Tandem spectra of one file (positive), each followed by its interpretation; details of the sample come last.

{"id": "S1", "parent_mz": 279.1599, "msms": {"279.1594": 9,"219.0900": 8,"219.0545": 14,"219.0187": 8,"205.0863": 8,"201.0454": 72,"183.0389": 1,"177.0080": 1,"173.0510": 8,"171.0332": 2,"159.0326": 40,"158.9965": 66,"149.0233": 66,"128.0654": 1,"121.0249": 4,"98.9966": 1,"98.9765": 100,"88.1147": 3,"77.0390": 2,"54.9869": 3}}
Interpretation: Likely calcium adduct ion: CaC13H28O2Na+. Retention time: 479 s.

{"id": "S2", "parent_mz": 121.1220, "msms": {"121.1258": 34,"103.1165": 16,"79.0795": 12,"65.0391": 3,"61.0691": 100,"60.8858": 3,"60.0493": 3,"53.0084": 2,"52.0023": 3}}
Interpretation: Best ion formula, uncertain: C6H17O2+. Much of the strong signal is not assigned to this ion. Retention time: 479 s.

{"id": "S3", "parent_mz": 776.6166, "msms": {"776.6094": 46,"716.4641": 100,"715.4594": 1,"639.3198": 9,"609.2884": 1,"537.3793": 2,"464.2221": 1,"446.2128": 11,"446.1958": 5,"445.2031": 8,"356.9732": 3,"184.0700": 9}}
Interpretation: Best ion formula, uncertain: C43H87NO8P+. This scan alone may not settle the call. Much of the strong signal is not assigned to this ion. Retention time: 443 s.

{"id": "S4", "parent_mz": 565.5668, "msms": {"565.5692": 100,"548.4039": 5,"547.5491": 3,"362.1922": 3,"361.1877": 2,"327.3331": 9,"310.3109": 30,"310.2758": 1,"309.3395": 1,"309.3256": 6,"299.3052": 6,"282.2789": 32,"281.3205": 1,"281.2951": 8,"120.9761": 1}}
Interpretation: [M+H]+ of C36H72N2O2; probably N-[2-(hexadecanoylamino)ethyl]octadecanamide, CCCCCCCCCCCCCCCCCC(=O)NCCNC(=O)CCCCCCCCCCCCCCC or a near isomer. Retention time: 460 s.
Assigned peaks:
281.2951 C18H37N2+
282.2789 C18H36NO+
299.3052 C18H39N2O+
309.3256 C20H41N2+
310.3109 C20H40NO+
565.5692 C36H73N2O2+ precursor
Ranked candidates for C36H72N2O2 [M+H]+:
N-[2-(hexadecanoylamino)ethyl]octadecanamide, CCCCCCCCCCCCCCCCCC(=O)NCCNC(=O)CCCCCCCCCCCCCCC 0.72
other 0.28

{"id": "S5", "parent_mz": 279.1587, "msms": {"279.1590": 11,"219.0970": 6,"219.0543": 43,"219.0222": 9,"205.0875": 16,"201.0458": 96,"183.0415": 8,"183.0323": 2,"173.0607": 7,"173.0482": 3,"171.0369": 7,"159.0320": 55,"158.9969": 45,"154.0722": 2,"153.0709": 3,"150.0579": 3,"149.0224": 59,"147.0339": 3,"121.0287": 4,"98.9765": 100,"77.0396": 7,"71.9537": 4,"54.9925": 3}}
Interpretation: Likely calcium adduct ion: CaC10H27N2O4+. Retention time: 444 s.

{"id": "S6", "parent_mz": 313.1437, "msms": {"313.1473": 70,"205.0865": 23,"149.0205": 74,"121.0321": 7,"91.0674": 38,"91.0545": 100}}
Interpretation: Best ion formula, uncertain: C19H21O4+. This scan alone may not settle the call. Retention time: 457 s.
Assigned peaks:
91.0545 C7H7+
205.0865 C12H13O3+
313.1473 C19H21O4+ precursor
Ranked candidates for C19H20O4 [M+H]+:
Benzyl butyl phthalate, CCCCOC(=O)c1ccccc1C(=O)OCc1ccccc1 0.32
2-(1-phenylpentoxycarbonyl)benzoic acid, CCCCC(OC(=O)c1ccccc1C(=O)O)c1ccccc1 0.05
2-(3-methyl-1-phenylbutan-2-yl)oxycarbonylbenzoic acid, CC(C)C(Cc1ccccc1)OC(=O)c1ccccc1C(=O)O 0.03
2-(1-phenylpentan-2-yloxycarbonyl)benzoic acid, CCCC(Cc1ccccc1)OC(=O)c1ccccc1C(=O)O 0.03
other 0.57

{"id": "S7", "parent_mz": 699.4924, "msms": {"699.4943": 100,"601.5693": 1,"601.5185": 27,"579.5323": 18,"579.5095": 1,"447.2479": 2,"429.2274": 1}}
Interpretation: Probably PA 34:0, C37H73O8P, as [M+Na]+. Retention time: 417 s.
Assigned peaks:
579.5323 C35H72NaO4+
601.5185 C37H70NaO4+ loss of H3PO4
699.4943 C37H73NaO8P+ precursor

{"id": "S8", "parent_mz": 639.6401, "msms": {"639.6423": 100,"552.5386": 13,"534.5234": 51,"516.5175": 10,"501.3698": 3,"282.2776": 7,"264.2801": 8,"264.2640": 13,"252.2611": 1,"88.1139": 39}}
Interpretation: By mass alone: 88.1139 C5H14N+. Ranked ion formulas (unconfirmed): C40H83N2O3+, score 0.19. Retention time: 430 s.

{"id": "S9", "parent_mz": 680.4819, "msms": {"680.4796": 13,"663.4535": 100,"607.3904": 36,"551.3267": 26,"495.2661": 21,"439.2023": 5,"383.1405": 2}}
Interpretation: [M+NH4]+ of C42H63O4P, probably Tris(2,4-di-tert-butylphenyl)phosphate, CC(C)(C)c1ccc(OP(=O)(Oc2ccc(C(C)(C)C)cc2C(C)(C)C)Oc2ccc(C(C)(C)C)cc2C(C)(C)C)c(C(C)(C)C)c1. Likely class: Organic phosphoric acids and derivatives. Retention time: 453 s.
Assigned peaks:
439.2023 C26H32O4P+
495.2661 C30H40O4P+
551.3267 C34H48O4P+
607.3904 C38H56O4P+ loss of C4H11N
663.4535 C42H64O4P+ loss of NH3
680.4796 C42H67NO4P+ precursor
Ranked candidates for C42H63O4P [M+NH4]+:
Tris(2,4-di-tert-butylphenyl)phosphate, CC(C)(C)c1ccc(OP(=O)(Oc2ccc(C(C)(C)C)cc2C(C)(C)C)Oc2ccc(C(C)(C)C)cc2C(C)(C)C)c(C(C)(C)C)c1 0.73
other 0.27

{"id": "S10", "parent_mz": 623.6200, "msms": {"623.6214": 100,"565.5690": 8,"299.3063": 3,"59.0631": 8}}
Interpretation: Best ion formula, uncertain: C41H83OS+. This scan alone may not settle the call. Retention time: 463 s.

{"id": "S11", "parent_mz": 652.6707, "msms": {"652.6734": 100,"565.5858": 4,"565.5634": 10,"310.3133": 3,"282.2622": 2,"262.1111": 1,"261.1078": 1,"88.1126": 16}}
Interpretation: By mass alone: 88.1126 C5H14N+. Ranked ion formulas (unconfirmed): C46H86N+, score 0.24. Retention time: 461 s.

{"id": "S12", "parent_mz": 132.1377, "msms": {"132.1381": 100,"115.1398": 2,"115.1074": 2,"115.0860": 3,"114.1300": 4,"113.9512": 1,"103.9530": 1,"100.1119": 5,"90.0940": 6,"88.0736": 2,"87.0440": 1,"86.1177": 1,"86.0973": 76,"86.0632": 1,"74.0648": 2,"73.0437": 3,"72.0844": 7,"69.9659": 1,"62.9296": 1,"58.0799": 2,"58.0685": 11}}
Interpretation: Likely formula C7H17NO ([M+H]+, ion C7H18NO+). Likely class: Organonitrogen compounds. This scan alone may not settle the call. Retention time: 480 s.
Assigned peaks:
86.0973 C5H12N+ loss of C2H6O
100.1119 C6H14N+ loss of CH4O
132.1381 C7H18NO+ precursor
Ranked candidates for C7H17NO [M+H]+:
N-methyl-N-propylpropan-1-amine oxide, CCC[N+](C)([O-])CCC (in silico) 0.12
other 0.88

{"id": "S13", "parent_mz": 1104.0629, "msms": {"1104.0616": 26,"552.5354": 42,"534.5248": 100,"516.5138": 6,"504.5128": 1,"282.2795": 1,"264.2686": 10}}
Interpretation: Best ion formula, uncertain: C70H139N2O6+. Much of the strong signal is not assigned to this ion. Retention time: 427 s.

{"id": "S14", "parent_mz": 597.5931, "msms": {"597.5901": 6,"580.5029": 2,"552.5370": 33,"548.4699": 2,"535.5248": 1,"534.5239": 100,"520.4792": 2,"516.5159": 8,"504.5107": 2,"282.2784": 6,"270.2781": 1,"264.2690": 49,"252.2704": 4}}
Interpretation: Probably Cer 37:1;O2, C37H73NO3, as [M+NH4]+. Retention time: 429 s.
Assigned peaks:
252.2704 C17H34N+
264.2690 C18H34N+
282.2784 C18H36NO+
516.5159 C35H66NO+ loss of C2H11NO2
534.5239 C35H68NO2+ loss of C2H9NO
552.5370 C35H70NO3+ loss of C2H7N
597.5901 C37H77N2O3+ precursor

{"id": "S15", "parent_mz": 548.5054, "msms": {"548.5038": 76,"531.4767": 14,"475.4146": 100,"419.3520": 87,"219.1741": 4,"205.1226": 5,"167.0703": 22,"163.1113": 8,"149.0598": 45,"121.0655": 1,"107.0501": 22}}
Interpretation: [M+NH4]+ of C35H62O3; probably Irganox 1076, CCCCCCCCCCCCCCCCCCOC(=O)CCc1cc(C(C)(C)C)c(O)c(C(C)(C)C)c1 or a near isomer. Likely class: Fatty Acyls. Retention time: 488 s.
Assigned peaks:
107.0501 C7H7O+
149.0598 C9H9O2+
163.1113 C11H15O+
167.0703 C9H11O3+
205.1226 C13H17O2+
419.3520 C27H47O3+
475.4146 C31H55O3+ loss of C4H11N
531.4767 C35H63O3+ loss of NH3
548.5038 C35H66NO3+ precursor
Ranked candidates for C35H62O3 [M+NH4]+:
Irganox 1076, CCCCCCCCCCCCCCCCCCOC(=O)CCc1cc(C(C)(C)C)c(O)c(C(C)(C)C)c1 0.41
other 0.59

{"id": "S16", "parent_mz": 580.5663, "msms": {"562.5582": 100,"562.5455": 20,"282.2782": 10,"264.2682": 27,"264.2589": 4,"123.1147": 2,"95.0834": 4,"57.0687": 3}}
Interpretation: A weak lead: Cer 37:1;O2, C37H73NO3, [M+H]+. Retention time: 462 s.
Assigned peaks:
264.2682 C18H34N+
282.2782 C18H36NO+
562.5582 C37H72NO2+ loss of H2O

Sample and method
Method: positive ion mode
Run type: standard
Material: lipid standards
Title: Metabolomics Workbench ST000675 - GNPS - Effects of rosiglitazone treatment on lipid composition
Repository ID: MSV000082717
